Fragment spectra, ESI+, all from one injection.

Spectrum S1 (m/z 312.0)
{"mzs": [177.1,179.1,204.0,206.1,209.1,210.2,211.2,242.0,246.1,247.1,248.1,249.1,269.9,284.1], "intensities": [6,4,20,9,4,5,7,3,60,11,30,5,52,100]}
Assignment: Likely inorganic or metal-containing ion. This scan alone may not settle the call. Estimated probability 0.78. tR 3350 s. CE 35.

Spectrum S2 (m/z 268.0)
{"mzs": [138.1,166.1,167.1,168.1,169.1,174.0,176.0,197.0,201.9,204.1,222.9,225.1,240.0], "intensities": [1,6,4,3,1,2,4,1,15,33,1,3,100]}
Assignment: Likely inorganic or metal-containing ion. This scan alone may not settle the call. Estimated probability 0.78. tR 3339 s. CE 35.

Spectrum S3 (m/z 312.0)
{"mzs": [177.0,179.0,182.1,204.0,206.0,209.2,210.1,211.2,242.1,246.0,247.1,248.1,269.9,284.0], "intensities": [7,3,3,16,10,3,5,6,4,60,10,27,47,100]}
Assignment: Likely inorganic or metal-containing ion. This scan alone may not settle the call. Estimated probability 0.78. tR 3345 s. CE 35.

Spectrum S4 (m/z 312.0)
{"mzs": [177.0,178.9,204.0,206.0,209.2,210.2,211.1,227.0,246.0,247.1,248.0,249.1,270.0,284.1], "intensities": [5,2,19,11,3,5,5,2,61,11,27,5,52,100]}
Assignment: Likely inorganic or metal-containing ion. This scan alone may not settle the call. Estimated probability 0.78. tR 3339 s. CE 35.

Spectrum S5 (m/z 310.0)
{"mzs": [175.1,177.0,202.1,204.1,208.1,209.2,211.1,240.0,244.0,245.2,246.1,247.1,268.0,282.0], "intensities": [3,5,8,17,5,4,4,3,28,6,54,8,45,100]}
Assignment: Likely inorganic or metal-containing ion. This scan alone may not settle the call. Estimated probability 0.78. tR 3349 s. CE 35.

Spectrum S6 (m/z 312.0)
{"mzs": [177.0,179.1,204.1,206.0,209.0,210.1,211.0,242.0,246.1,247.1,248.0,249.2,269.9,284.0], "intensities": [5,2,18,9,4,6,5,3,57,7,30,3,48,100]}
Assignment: Likely inorganic or metal-containing ion. This scan alone may not settle the call. Estimated probability 0.78. tR 3340 s. CE 35.

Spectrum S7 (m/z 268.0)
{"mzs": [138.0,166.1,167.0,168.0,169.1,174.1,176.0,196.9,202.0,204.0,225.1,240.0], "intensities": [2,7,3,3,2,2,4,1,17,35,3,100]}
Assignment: Likely inorganic or metal-containing ion. This scan alone may not settle the call. Estimated probability 0.78. tR 3342 s. CE 35.

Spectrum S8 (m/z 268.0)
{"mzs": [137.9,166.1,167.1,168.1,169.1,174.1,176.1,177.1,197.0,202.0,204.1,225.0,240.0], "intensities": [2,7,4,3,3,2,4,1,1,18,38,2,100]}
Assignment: Likely inorganic or metal-containing ion. This scan alone may not settle the call. Estimated probability 0.78. tR 3341 s. CE 35.

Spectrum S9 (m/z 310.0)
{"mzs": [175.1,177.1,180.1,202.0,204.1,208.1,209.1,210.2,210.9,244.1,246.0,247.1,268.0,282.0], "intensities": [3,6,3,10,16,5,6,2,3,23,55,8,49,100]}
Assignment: Likely inorganic or metal-containing ion. This scan alone may not settle the call. Estimated probability 0.78. tR 3346 s. CE 35.

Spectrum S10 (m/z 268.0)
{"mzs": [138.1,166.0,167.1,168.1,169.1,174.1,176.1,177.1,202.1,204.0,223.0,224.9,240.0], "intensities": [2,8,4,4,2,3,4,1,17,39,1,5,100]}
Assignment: Likely inorganic or metal-containing ion. This scan alone may not settle the call. Estimated probability 0.78. tR 3350 s. CE 35.

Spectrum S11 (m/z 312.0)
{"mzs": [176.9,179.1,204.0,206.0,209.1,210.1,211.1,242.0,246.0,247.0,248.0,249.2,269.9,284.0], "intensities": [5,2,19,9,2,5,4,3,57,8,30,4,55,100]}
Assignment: Likely inorganic or metal-containing ion. This scan alone may not settle the call. Estimated probability 0.78. tR 3348 s. CE 35.

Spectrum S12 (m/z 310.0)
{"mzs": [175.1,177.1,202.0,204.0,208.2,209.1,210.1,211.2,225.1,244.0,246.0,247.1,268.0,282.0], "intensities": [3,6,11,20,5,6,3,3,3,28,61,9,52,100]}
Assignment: Likely inorganic or metal-containing ion. This scan alone may not settle the call. Estimated probability 0.78. tR 3340 s. CE 35.

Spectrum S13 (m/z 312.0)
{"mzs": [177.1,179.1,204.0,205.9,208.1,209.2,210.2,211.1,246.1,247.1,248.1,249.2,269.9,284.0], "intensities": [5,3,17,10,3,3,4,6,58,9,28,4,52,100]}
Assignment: Likely inorganic or metal-containing ion. This scan alone may not settle the call. Estimated probability 0.78. tR 3336 s. CE 35.

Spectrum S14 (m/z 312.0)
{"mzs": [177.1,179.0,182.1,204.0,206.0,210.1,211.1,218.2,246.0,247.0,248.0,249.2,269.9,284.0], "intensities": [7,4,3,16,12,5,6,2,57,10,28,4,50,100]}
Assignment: Likely inorganic or metal-containing ion. This scan alone may not settle the call. Estimated probability 0.78. tR 3347 s. CE 35.

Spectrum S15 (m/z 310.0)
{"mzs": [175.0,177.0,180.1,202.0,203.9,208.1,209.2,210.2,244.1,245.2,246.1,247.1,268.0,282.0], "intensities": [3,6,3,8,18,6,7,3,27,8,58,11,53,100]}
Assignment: Likely inorganic or metal-containing ion. This scan alone may not settle the call. Estimated probability 0.78. tR 3334 s. CE 35.

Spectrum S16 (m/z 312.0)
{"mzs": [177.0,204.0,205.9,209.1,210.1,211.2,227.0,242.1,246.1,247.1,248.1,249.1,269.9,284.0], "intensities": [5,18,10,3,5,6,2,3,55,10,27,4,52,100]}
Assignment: Likely inorganic or metal-containing ion. This scan alone may not settle the call. Estimated probability 0.78. tR 3344 s. CE 35.

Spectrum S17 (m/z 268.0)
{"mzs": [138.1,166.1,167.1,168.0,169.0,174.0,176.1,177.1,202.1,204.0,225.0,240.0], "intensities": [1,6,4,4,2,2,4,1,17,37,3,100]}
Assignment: Likely inorganic or metal-containing ion. This scan alone may not settle the call. Estimated probability 0.78. tR 3351 s. CE 35.

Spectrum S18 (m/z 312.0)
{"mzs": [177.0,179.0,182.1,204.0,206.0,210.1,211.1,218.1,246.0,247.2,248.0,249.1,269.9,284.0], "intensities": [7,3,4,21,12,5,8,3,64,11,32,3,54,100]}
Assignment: Likely inorganic or metal-containing ion. This scan alone may not settle the call. Estimated probability 0.78. tR 3342 s. CE 35.

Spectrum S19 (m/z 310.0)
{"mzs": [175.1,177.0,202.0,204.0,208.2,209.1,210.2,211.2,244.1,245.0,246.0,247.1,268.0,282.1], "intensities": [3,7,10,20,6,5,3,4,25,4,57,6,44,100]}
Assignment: Likely inorganic or metal-containing ion. This scan alone may not settle the call. Estimated probability 0.78. tR 3342 s. CE 35.

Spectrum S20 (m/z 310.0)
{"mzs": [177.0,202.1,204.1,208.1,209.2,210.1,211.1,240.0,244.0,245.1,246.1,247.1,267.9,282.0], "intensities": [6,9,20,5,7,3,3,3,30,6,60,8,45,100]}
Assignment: Likely inorganic or metal-containing ion. This scan alone may not settle the call. Estimated probability 0.78. tR 3339 s. CE 35.

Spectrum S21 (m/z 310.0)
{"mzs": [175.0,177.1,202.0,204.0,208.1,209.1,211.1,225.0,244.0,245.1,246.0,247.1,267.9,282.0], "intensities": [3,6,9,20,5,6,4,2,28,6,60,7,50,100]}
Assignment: Likely inorganic or metal-containing ion. This scan alone may not settle the call. Estimated probability 0.78. tR 3352 s. CE 35.

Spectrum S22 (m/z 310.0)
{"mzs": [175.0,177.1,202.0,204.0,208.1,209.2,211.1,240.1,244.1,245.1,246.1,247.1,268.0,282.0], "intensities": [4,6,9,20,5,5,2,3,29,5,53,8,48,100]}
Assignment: Likely inorganic or metal-containing ion. This scan alone may not settle the call. Estimated probability 0.78. tR 3343 s. CE 35.

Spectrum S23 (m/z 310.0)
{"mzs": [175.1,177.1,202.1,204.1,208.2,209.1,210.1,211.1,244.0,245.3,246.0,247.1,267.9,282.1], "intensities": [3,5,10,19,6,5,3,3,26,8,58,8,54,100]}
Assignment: Likely inorganic or metal-containing ion. This scan alone may not settle the call. Estimated probability 0.78. tR 3336 s. CE 35.

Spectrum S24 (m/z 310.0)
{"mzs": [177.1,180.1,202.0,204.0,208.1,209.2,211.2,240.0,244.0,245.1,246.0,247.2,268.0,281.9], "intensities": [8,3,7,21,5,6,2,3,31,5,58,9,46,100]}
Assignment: Likely inorganic or metal-containing ion. This scan alone may not settle the call. Estimated probability 0.78. tR 3345 s. CE 35.

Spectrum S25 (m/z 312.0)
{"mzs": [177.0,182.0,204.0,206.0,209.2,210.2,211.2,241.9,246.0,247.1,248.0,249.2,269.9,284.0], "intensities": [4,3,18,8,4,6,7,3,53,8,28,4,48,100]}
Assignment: Likely inorganic or metal-containing ion. This scan alone may not settle the call. Estimated probability 0.78. tR 3337 s. CE 35.

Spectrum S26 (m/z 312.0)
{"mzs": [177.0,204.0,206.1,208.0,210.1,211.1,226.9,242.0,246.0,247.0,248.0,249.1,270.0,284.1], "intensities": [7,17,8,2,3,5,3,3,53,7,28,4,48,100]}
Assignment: Likely inorganic or metal-containing ion. This scan alone may not settle the call. Estimated probability 0.78. tR 3334 s. CE 35.

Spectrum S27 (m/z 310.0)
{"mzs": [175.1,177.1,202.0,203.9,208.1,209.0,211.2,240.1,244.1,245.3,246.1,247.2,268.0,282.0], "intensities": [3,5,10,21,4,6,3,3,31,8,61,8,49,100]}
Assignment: Likely inorganic or metal-containing ion. This scan alone may not settle the call. Estimated probability 0.78. tR 3348 s. CE 35.

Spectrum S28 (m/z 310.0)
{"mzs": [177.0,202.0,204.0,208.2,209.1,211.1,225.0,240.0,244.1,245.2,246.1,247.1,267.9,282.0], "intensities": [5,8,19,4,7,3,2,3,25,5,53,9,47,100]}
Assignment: Likely inorganic or metal-containing ion. This scan alone may not settle the call. Estimated probability 0.78. tR 3351 s. CE 35.

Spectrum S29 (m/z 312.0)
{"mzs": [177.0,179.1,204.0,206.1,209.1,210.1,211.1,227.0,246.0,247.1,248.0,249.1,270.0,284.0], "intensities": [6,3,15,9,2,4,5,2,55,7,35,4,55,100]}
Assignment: Likely metal adduct ion. This scan alone may not settle the call. Estimated probability 0.69. tR 3351 s. CE 35.

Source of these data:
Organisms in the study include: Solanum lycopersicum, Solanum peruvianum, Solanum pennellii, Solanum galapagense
MS platform: LTQ-FT (Thermo Fisher Scientific)
Run details: tissue: fruit; cultivar: LA0372; organism: Solanum peruvianum
Project: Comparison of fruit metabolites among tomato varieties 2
